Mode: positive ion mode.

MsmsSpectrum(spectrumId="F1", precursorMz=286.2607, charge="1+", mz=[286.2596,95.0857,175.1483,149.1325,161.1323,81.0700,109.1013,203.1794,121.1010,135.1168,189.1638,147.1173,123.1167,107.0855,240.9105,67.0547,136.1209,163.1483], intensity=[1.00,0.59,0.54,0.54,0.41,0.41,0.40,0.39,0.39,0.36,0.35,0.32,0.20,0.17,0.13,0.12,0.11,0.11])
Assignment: Low-mass fragments fit 81.0700 C6H9+, 67.0547 C5H7+. Retention 412 s.

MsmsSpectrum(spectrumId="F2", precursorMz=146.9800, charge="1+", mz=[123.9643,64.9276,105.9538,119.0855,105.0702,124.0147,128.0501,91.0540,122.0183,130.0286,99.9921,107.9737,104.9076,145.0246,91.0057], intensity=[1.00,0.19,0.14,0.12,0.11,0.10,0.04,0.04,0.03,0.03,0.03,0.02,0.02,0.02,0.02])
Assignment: Likely inorganic or metal-containing ion. A better scan would help confirm this. Confidence 0.78. Retention 331 s.

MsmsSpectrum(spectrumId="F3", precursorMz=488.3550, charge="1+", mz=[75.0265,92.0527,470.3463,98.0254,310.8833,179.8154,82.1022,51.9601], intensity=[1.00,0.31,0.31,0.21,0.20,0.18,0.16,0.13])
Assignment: Tentative formulas, best first: C30H50NO2S+ (score 0.12, explains 50%). Retention 356 s.

MsmsSpectrum(spectrumId="F4", precursorMz=274.2737, charge="1+", mz=[274.2739,97.0648,109.1012,95.0858,121.1009,191.1792,135.1166,257.2261,149.1323,81.0699,231.2109,161.1326,175.1473,88.0755,106.0860,147.1171,107.0855,173.1321], intensity=[1.00,0.83,0.15,0.14,0.14,0.14,0.13,0.13,0.12,0.11,0.10,0.08,0.05,0.05,0.05,0.05,0.04,0.04], assignment=["precursor","C6H9O+","C8H13+","C7H11+","C9H13+","","C10H15+","","C11H17+","C6H9+","","","","","","","C8H11+",""])
Assignment: Likely Palmitic acid, CCCCCCCCCCCCCCCC(=O)O or a close isomer (C16H32O2, [M+NH4]+). Confidence 0.72. Retention 317 s.
Candidates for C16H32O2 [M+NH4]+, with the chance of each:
- Palmitic acid, CCCCCCCCCCCCCCCC(=O)O (0.72)
- not listed (0.28)

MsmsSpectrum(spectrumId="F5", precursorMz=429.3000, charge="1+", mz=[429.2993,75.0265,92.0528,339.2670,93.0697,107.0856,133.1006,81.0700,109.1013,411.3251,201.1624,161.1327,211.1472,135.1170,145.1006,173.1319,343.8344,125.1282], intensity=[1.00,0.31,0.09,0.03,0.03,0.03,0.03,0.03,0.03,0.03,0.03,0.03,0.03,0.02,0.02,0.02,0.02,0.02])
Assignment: Low-mass fragments fit 173.1319 C13H17+, 161.1327 C12H17+, 145.1006 C11H13+, 135.1170 C10H15+, 133.1006 C10H13+, 109.1013 C8H13+, 107.0856 C8H11+, 93.0697 C7H9+, 81.0700 C6H9+. Retention 356 s.

MsmsSpectrum(spectrumId="F6", precursorMz=321.2574, charge="1+", mz=[321.2576,137.0598,159.1170,265.1950,95.0858,109.1014,279.2113,173.1327,107.0856,199.1485,81.0700,131.0861,119.0859,145.1013,123.1170,121.1013,211.1485,204.8044], intensity=[1.00,0.14,0.10,0.08,0.05,0.04,0.04,0.04,0.04,0.03,0.03,0.03,0.03,0.03,0.03,0.03,0.03,0.03], assignment=["precursor","","C12H15+","C20H25+ (C4H8 lost)","C7H11+","C8H13+","C21H27+ (C3H6 lost)","C13H17+","C8H11+","C15H19+","C6H9+","C10H11+","C9H11+","C11H13+","C9H15+","C9H13+","C16H19+",""])
Assignment: Best ion formula, uncertain: C24H33+. A better scan would help confirm this. Confidence 0.85. Retention 320 s.
Candidates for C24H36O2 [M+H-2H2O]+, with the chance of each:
- CC12CCC(O)CC1=CC(O)C1C2CCC2(C)C(C3=CCCC3)CCC12 (0.26)
- CC#CC(C)(O)C1CCC2C3CC=C4CC(O)CCC4(C)C3CCC21C (0.05)
- CC12CCC(C3=CCCC3)CC1=CC(O)C1C2CCC2(C)C(O)CCC12 (0.05)
- C=CCC1(O)CC2C3CC=C4CC(O)CCC4(C)C3CCC2(C)C1=CC (0.03)
- not listed (0.61)

MsmsSpectrum(spectrumId="F7", precursorMz=468.3680, charge="1+", mz=[415.3197,397.3101,75.0267,159.1172,77.0223,92.0525,289.2152,147.1172,97.1006,145.1004,207.8703,430.5246,249.1837,358.7012,139.0902,161.1323,81.0705,60.9880], intensity=[1.00,0.54,0.53,0.14,0.13,0.12,0.09,0.09,0.08,0.08,0.08,0.08,0.08,0.07,0.07,0.07,0.06,0.06], assignment=["C27H43O3+ (2 H2O + NH3 lost)","C27H41O2+ (H9NO3 lost)","","C12H15+","","","","C11H15+","C7H13+","C11H13+","","","","","","C12H17+","C6H9+",""])
Assignment: Likely formula C27H46O5 ([M+NH4]+, ion C27H50NO5+). Confidence 0.87. Retention 317 s.

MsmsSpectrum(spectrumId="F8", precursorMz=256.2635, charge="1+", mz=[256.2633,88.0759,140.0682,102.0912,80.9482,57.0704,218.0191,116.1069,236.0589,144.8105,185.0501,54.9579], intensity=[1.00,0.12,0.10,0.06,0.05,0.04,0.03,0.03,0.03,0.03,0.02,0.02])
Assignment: Composition C16H34NO+; not identified further. A better scan would help confirm this. Retention 455 s.

MsmsSpectrum(spectrumId="F9", precursorMz=421.2324, charge="1+", mz=[421.2332,146.9815,321.1437,221.0554,151.9608,106.0570], intensity=[1.00,0.36,0.23,0.08,0.06,0.06], assignment=["precursor","C2H5NaO4P+","C12H27NaO6P+","C6H15NaO5P+","",""])
Assignment: Tentatively Tri(butoxyethyl)phosphate, CCCCOCCOP(=O)(OCCOCCCC)OCCOCCCC (C18H39O7P, [M+Na]+). Confidence 0.67. Retention 393 s.
Candidates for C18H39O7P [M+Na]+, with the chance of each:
- Tri(butoxyethyl)phosphate, CCCCOCCOP(=O)(OCCOCCCC)OCCOCCCC (0.72)
- not listed (0.28)

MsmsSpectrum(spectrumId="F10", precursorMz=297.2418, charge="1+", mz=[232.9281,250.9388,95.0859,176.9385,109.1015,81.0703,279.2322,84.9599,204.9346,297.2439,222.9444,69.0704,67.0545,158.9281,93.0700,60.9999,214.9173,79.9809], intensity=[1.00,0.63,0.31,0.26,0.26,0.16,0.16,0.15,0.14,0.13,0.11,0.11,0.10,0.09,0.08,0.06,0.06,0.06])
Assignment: Best ion formula, uncertain: C18H33O3+. A better scan would help confirm this. Much of the strong signal is not assigned to this ion. Retention 352 s.

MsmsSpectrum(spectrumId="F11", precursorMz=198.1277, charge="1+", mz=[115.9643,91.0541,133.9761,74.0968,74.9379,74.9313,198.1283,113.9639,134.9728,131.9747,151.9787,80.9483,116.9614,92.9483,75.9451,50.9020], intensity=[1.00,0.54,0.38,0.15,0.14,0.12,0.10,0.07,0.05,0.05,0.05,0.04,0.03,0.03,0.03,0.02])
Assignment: Composition C14H16N+; not identified further. Much of the strong signal is not assigned to this ion. Retention 439 s.

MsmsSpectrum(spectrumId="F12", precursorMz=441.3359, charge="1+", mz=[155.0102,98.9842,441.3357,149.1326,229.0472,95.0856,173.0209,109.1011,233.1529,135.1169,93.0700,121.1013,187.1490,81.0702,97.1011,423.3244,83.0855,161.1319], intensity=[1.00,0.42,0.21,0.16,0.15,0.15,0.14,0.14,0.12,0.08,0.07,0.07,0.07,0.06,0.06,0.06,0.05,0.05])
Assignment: Composition C29H45O3+; not identified further. A better scan would help confirm this. Much of the strong signal is not assigned to this ion. Retention 360 s.

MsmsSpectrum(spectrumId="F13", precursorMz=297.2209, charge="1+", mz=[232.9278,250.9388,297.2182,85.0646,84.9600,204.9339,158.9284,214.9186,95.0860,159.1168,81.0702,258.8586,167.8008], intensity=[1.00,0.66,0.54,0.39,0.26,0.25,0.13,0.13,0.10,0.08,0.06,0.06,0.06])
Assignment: Likely inorganic or metal-containing ion. Confidence 0.80. Retention 356 s.

MsmsSpectrum(spectrumId="F14", precursorMz=431.3152, charge="1+", mz=[413.3050,373.2761,159.1167,147.1167,431.3160,107.0856,145.1012,161.1329,413.2369,95.0857,213.1638,105.0700,355.2656,367.2997,81.0699,135.1167,414.3082,133.1013], intensity=[1.00,0.60,0.56,0.46,0.42,0.37,0.36,0.35,0.34,0.33,0.29,0.27,0.27,0.27,0.25,0.17,0.17,0.17], assignment=["C27H41O3+ (H2O lost)","","C12H15+","C11H15+","precursor","C8H11+","C11H13+","C12H17+","","C7H11+","C16H21+","C8H9+","","C26H39O+ (CH2O2 + H2O lost)","C6H9+","C10H15+","","C10H13+"])
Assignment: Tentatively CC(CCC(=O)OCCCO)C1CCC2C3C(O)C(O)C4CC(O)CCC4(C)C3CCC12C or a related isomer (C27H46O6, [M+H-2H2O]+). Confidence 0.56. Retention 313 s.
Candidates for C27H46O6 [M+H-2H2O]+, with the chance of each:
- CC(CCC(=O)OCCCO)C1CCC2C3C(O)C(O)C4CC(O)CCC4(C)C3CCC12C (0.13)
- not listed (0.87)

MsmsSpectrum(spectrumId="F15", precursorMz=293.2105, charge="1+", mz=[293.2102,151.1119,106.1447,59.0621], intensity=[1.00,0.17,0.07,0.06], assignment=["precursor","C10H15O+","",""])
Assignment: Best ion formula, uncertain: C18H29O3+. Confidence 0.64. Retention 352 s.

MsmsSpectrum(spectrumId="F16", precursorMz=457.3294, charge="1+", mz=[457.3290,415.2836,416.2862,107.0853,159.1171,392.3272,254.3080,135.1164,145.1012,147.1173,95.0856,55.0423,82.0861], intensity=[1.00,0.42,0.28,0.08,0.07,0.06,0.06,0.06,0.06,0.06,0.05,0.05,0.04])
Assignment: Best ion formula, uncertain: C27H46NaO4+. Retention 312 s.

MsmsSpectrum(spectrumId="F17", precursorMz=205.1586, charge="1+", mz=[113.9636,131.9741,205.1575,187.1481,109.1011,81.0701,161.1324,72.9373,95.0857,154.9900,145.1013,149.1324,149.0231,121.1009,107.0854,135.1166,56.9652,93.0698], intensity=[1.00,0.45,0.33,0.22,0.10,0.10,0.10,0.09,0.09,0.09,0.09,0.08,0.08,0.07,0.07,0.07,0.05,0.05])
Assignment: Composition C14H21O+; not identified further. Much of the strong signal is not assigned to this ion. Retention 405 s.

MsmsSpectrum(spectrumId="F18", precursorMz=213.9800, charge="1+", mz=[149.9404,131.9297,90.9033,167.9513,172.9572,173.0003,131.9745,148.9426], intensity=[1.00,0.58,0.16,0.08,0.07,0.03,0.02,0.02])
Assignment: Likely inorganic or metal-containing ion. Confidence 0.80. Retention 434 s.

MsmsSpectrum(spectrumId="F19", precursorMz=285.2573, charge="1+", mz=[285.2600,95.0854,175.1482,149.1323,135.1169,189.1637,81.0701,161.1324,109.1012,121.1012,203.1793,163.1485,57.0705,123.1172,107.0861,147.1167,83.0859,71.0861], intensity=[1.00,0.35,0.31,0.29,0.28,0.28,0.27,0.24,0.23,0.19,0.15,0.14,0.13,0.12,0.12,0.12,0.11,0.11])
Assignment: Tentative formulas, best first: C21H33+ (score 0.84, explains 84%). If C21H33+: fragment formulas: 203.1793 C15H23+, 189.1637 C14H21+, 175.1482 C13H19+, 163.1485 C12H19+, 161.1324 C12H17+, 149.1323 C11H17+, 147.1167 C11H15+, 135.1169 C10H15+, 123.1172 C9H15+, 121.1012 C9H13+, 109.1012 C8H13+, 107.0861 C8H11+, 95.0854 C7H11+, 83.0859 C6H11+, 81.0701 C6H9+, 71.0861 C5H11+, 57.0705 C4H9+. Retention 343 s.

MsmsSpectrum(spectrumId="F20", precursorMz=159.1168, charge="1+", mz=[159.1169,117.9594,131.0853,117.0697,144.0931,76.9331,135.9705,105.0697,119.0855,102.0916,94.9437,67.0545,93.0697,91.0542,57.0339,118.9675,57.0704,90.9765], intensity=[1.00,0.27,0.19,0.13,0.10,0.09,0.07,0.05,0.04,0.04,0.02,0.02,0.02,0.02,0.01,0.01,0.01,0.01], assignment=["precursor","","C10H11+ (C2H4 lost)","C9H9+ (C3H6 lost)","C11H12+•","","","C8H9+ (C4H6 lost)","C9H11+ (C3H4 lost)","","","C5H7+ (C7H8 lost)","C7H9+ (C5H6 lost)","C7H7+ (C5H8 lost)","","","C4H9+",""])
Assignment: Likely formula C12H16O ([M+H-H2O]+, ion C12H15+). A better scan would help confirm this. Confidence 0.73. Retention 316 s.
Candidates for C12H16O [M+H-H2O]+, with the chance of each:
- 1,6-dimethyl-3,4-dihydro-2H-naphthalen-1-ol, Cc1ccc2c(c1)CCCC2(C)O (0.08)
- 4,6-dimethyl-1,2,3,4-tetrahydronaphthalen-1-ol, Cc1ccc2c(c1)C(C)CCC2O (0.08)
- 2,2,4-trimethyl-1,3-dihydroinden-1-ol, Cc1cccc2c1CC(C)(C)C2O (0.04)
- 2,2,6-trimethyl-1,3-dihydroinden-1-ol, Cc1ccc2c(c1)C(O)C(C)(C)C2 (0.03)
- not listed (0.77)

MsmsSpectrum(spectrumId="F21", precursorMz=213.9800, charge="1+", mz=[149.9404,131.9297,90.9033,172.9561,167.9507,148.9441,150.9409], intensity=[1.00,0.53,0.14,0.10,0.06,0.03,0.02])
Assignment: Likely inorganic or metal-containing ion. Confidence 0.80. Retention 455 s.

MsmsSpectrum(spectrumId="F22", precursorMz=427.2841, charge="1+", mz=[427.2831,95.0857,201.1645,109.1014,219.1760,161.1329,119.0860,121.1026,81.0702,398.7077,173.1335,93.0704,107.0861,353.2423], intensity=[1.00,0.17,0.14,0.08,0.07,0.07,0.06,0.06,0.05,0.04,0.04,0.04,0.04,0.04], assignment=["precursor","C7H11+","C15H21+","C8H13+","","C12H17+","C9H11+","","C6H9+","","","C7H9+","C8H11+",""])
Assignment: Best ion formula, uncertain: C27H39O4+. A better scan would help confirm this. Confidence 0.73. Retention 359 s.

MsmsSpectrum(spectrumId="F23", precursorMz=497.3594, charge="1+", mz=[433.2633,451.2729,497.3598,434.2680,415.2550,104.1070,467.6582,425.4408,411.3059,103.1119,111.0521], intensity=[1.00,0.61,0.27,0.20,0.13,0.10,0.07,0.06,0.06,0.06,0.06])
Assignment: Best ion formula, uncertain: C30H50NaO4+. A better scan would help confirm this. Much of the strong signal is not assigned to this ion. Retention 403 s.

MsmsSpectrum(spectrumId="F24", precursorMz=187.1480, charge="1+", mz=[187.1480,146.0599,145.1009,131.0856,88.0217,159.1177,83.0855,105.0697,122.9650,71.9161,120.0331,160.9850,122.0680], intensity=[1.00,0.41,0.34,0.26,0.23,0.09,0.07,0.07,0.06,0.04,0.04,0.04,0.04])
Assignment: Composition C14H19+; not identified further. A better scan would help confirm this. Retention 371 s.

MsmsSpectrum(spectrumId="F25", precursorMz=371.2580, charge="1+", mz=[371.2580,235.1699,78.9086,63.8827,51.9176], intensity=[1.00,0.29,0.06,0.06,0.05], assignment=["precursor","C15H23O2+","","",""])
Assignment: Best ion formula, uncertain: C24H35O3+. Confidence 0.90. Retention 374 s.

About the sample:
Organism: Rattus norvegicus
MS platform: Q Exactive
Sample metadata: extract: 50% MeOH; method: C18 reverse phase, positive mode, Q Exactive; material: cecum; setting: site NY
Title: CMI - SEED - Cecum Metabolomics
Accession: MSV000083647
